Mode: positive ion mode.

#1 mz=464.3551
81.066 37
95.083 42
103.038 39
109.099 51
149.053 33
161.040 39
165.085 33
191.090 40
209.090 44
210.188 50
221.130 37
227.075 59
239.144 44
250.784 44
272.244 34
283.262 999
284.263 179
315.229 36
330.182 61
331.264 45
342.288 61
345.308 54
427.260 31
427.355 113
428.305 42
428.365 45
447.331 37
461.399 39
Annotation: Tentative composition C24H50NO7+. A better scan would help confirm this. (p = 0.73). RT 7.5 min.
Peak assignments: 331.264 C22H35O2+ (C2H15NO5 lost); 283.262 C18H35O2+ (C6H15NO5 lost); 191.090 C8H15O5+
Chance of each structure for C24H46O7 [M+NH4]+: CCCCCCC(O)CCCCCCCCCCC(=O)OC(CO)C1OCC(O)C1O, p=0.08; CCCCCCCCCCCCCCCC(=O)OCCOCC(O)C1OCC(O)C1O, p=0.06; 2-[2-[2-(2-hexadecanoyloxyethoxy)ethoxy]ethoxy]acetic acid, CCCCCCCCCCCCCCCC(=O)OCCOCCOCCOCC(=O)O, p=0.03; something else, p=0.83

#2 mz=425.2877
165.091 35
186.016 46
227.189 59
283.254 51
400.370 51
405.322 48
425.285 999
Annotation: The ion is C22H42NaO6+. A better scan would help confirm this. RT 7.5 min.

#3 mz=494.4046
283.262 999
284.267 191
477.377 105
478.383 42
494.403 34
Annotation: The ion is C26H56NO7+. Some main peaks are unassigned, so the spectrum may be mixed. RT 7.6 min.

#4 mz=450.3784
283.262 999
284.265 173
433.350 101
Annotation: The ion is C24H52NO6+. Some main peaks are unassigned, so the spectrum may be mixed. RT 7.6 min.

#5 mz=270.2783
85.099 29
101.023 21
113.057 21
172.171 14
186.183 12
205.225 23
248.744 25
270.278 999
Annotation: The ion is C17H36NO+. A better scan would help confirm this. RT 7.6 min.

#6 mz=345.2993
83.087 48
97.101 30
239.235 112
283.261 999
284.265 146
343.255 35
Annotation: [M+H]+ of C20H40O4; a weak lead is 2-(2-hydroxyethoxy)ethyl hexadecanoate, CCCCCCCCCCCCCCCC(=O)OCCOCCO or something close to it. Class: Fatty Acyls. A better scan would help confirm this. (p = 0.62). RT 7.6 min.
Peak assignments: 283.261 C18H35O2+ (C2H6O2 lost)
Chance of each structure for C20H40O4 [M+H]+: 2-(2-hydroxyethoxy)ethyl hexadecanoate, CCCCCCCCCCCCCCCC(=O)OCCOCCO, p=0.62; something else, p=0.38

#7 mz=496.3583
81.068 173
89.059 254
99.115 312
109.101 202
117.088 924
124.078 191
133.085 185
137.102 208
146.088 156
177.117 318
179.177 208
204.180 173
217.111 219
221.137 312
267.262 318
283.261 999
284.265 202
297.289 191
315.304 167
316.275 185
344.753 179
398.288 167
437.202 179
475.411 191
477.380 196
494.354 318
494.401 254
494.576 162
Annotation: Small ions: 109.101 C8H13+, 89.059 C4H9O2+. Possible markers: 89.059 (polyethylene glycol unit). No confident formula. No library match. RT 7.7 min.

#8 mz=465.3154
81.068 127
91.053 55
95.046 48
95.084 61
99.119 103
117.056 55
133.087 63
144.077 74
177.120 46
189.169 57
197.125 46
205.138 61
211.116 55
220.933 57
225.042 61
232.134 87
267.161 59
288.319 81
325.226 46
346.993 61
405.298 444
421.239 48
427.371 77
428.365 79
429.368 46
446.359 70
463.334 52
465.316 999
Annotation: Tentative composition C25H46NaO6+. A better scan would help confirm this. RT 7.7 min.

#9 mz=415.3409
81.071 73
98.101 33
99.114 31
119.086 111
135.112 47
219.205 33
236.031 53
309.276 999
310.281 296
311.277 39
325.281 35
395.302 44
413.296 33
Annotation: [M+H]+ of C24H46O5; a weak lead is 2-[2-(2-hydroxyethoxy)ethoxy]ethyl (Z)-octadec-9-enoate, CCCCCCCCC=CCCCCCCCC(=O)OCCOCCOCCO or something close to it. A better scan would help confirm this. (p = 0.55). RT 7.7 min.
Peak assignments: 309.276 C20H37O2+ (C4H10O3 lost); 119.086 C9H11+; 81.071 C6H9+
Chance of each structure for C24H46O5 [M+H]+: 2-[2-(2-hydroxyethoxy)ethoxy]ethyl (Z)-octadec-9-enoate, CCCCCCCCC=CCCCCCCCC(=O)OCCOCCOCCO, p=0.55; something else, p=0.45

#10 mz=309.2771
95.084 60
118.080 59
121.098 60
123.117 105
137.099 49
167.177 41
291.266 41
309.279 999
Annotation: Tentative composition C20H37O2+. RT 7.7 min.

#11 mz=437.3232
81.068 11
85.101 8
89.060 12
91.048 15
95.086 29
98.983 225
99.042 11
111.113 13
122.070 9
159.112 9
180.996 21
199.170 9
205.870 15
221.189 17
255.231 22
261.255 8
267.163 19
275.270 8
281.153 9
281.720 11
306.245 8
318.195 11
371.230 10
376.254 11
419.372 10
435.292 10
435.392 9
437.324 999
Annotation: Tentative composition C24H46NaO5+. This ion alone may not settle the call. RT 7.7 min.

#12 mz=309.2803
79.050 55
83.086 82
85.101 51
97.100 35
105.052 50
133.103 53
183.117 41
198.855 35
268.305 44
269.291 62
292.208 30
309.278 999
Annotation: Tentative composition C20H37O2+. A better scan would help confirm this. RT 7.7 min.

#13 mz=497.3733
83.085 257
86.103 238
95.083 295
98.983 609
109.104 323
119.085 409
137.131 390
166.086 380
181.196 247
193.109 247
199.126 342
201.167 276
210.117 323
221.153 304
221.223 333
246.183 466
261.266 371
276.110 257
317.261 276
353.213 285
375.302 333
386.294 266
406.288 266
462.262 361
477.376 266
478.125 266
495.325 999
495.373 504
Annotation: Small ions: 119.085 C9H11+, 83.085 C6H11+. No confident formula. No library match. RT 7.8 min.

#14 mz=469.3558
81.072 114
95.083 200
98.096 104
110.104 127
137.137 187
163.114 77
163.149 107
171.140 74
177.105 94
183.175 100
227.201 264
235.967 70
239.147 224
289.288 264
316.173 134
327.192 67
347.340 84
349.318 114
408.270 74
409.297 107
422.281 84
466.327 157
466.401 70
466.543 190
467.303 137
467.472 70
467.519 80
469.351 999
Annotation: Small ions: 163.149 C12H19+, 98.096 C6H12N+. No confident formula. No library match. RT 7.9 min.

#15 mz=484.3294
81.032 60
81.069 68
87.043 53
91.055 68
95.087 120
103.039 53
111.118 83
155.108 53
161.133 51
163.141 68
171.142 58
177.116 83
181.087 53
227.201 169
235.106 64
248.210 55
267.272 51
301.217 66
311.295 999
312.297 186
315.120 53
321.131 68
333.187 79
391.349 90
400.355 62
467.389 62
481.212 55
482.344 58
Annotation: Small ions: 111.118 C8H15+, 103.039 C4H7O3+. No confident formula. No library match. RT 7.9 min.

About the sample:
Source: Homo sapiens
MS platform: maXis impact HD
Study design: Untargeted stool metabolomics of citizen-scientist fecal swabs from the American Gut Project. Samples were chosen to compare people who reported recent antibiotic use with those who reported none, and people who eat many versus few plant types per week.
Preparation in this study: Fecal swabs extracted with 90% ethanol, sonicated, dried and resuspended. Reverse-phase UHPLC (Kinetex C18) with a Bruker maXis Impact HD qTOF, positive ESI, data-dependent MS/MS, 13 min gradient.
Material: stool (fecal swab)
Method: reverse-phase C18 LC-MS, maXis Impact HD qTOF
Extract: 90% ethanol-water
Study: American Gut Phase 1 - Metabolomics
Repository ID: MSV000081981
